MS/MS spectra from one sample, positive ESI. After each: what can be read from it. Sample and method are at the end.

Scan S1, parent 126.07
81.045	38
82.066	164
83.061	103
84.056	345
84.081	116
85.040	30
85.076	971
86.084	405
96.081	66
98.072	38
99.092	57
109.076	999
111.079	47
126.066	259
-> No annotation. RT = 564 s

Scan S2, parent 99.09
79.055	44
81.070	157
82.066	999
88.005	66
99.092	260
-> No confident match or formula. RT = 565 s

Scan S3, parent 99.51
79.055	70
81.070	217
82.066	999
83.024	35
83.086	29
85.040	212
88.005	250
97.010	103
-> Not annotated. RT = 565 s

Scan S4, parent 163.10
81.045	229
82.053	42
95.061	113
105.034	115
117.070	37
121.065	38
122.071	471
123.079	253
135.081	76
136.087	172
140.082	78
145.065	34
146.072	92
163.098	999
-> Small ions: 135.081 C9H11O+, 121.065 C8H9O+, 117.070 C9H9+, 95.061 C5H7N2+, 81.045 C4H5N2+. RT = 565 s

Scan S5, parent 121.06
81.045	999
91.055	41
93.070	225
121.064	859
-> Unknown. RT = 565 s

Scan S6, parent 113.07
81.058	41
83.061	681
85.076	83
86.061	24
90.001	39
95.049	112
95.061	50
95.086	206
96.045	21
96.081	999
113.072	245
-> Small ions: 95.061 C5H7N2+, 85.076 C4H9N2+, 83.061 C4H7N2+. RT = 566 s

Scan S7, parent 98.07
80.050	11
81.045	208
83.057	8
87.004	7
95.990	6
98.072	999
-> Small ions: 81.045 C4H5N2+. RT = 566 s

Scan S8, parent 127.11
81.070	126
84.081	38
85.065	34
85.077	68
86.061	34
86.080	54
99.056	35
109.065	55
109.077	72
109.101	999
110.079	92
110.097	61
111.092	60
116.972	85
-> Small ions: 111.092 C6H11N2+, 109.101 C8H13+, 85.077 C4H9N2+, 81.070 C6H9+. RT = 566 s

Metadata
Mass spectrometer: Q Exactive
Study design: A mixture of 137 standard compounds at equimolar concentration was serially diluted tenfold from 10 uM to 100 pM to build a calibration curve. Each dilution series was injected three times on different days under identical conditions.
Sample: run type: standard; dose: 10 uM; material: mixture of 137 standard compounds; method: Q Exactive
Dataset: 137 Standarts QE No Background
Tags: Calibration Curve, 137 Standards
MassIVE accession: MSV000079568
